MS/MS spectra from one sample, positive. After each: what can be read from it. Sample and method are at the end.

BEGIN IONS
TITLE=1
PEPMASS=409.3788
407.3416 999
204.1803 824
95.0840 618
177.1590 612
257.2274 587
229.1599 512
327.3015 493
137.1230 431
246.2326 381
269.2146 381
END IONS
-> No annotation. Observed at 549 s.

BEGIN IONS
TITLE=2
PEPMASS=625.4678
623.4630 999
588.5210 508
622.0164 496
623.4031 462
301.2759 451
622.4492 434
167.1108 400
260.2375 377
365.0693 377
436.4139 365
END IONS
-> Tentative composition C34H66NaO8+. This ion alone may not settle the call. Observed at 549 s.

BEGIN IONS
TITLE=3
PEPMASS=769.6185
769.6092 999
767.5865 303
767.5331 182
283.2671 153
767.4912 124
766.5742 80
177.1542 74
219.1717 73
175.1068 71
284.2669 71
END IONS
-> Tentative composition C43H86NaO9+. This ion alone may not settle the call. Observed at 550 s.

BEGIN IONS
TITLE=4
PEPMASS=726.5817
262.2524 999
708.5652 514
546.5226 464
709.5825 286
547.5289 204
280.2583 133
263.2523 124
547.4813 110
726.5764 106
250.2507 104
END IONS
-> Ion C42H80NO8+, likely [M+H]+ of C42H79NO8; structure open. Likely class: Sphingolipids. Confidence 0.90. Observed at 551 s.
Assigned peaks: 250.2507: C17H32N+; 262.2524: C18H32N+; 546.5226: C36H68NO2+

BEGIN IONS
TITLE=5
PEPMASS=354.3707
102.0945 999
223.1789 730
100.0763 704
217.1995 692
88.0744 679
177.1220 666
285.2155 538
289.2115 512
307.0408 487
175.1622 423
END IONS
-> Tentative composition C23H48NO+. This scan alone may not settle the call. Observed at 553 s.

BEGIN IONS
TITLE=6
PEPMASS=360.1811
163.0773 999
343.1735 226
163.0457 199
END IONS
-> [M+NH4]+ of C20H22O5; a weak lead is Di(propylene glycol) dibenzoate, CC(COCC(C)OC(=O)c1ccccc1)OC(=O)c1ccccc1 or something close to it. This scan alone may not settle the call. Confidence 0.60. Observed at 553 s.
Candidates for C20H22O5 [M+NH4]+, with the chance of each: Di(propylene glycol) dibenzoate, CC(COCC(C)OC(=O)c1ccccc1)OC(=O)c1ccccc1, p=0.26; 2-(2-benzoyloxypropoxy)propyl benzoate, CC(COC(=O)c1ccccc1)OCC(C)OC(=O)c1ccccc1, p=0.09; 2-(1-benzoyloxypropan-2-yloxy)propyl benzoate, CC(COC(=O)c1ccccc1)OC(C)COC(=O)c1ccccc1, p=0.08; 3-(3-benzoyloxypropoxy)propyl benzoate, O=C(OCCCOCCCOC(=O)c1ccccc1)c1ccccc1, p=0.06; not listed, p=0.51
Assigned peaks: 163.0773: C10H11O2+

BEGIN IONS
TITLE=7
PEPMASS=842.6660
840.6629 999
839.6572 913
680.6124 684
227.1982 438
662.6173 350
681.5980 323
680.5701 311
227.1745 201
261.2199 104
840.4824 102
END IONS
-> Tentative composition C48H92NO10+. Observed at 558 s.

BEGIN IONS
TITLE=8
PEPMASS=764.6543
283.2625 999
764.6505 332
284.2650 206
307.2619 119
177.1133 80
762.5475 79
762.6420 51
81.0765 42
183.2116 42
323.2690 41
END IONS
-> Tentative composition C43H90NO9+. This scan alone may not settle the call. Confidence 0.71. Observed at 559 s.
Candidates for C43H86O9 [M+NH4]+, with the chance of each: CCCCCCCCCCCCCCCC(=O)OCCOCCOCCOCCOCCOCCOCCOCCCCCCCCCCCCC, p=0.34; not listed, p=0.66
Assigned peaks: 183.2116: C13H27+; 283.2625: C18H35O2+; 307.2619: C20H35O2+

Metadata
Species: Homo sapiens
MS platform: maXis
Study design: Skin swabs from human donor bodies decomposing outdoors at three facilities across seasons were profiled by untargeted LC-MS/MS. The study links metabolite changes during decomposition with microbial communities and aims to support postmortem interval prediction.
Material: skin swab
Clinical group: deceased
Treatment: decomposition of donor body outdoors
Extract: 80% methanol
Method: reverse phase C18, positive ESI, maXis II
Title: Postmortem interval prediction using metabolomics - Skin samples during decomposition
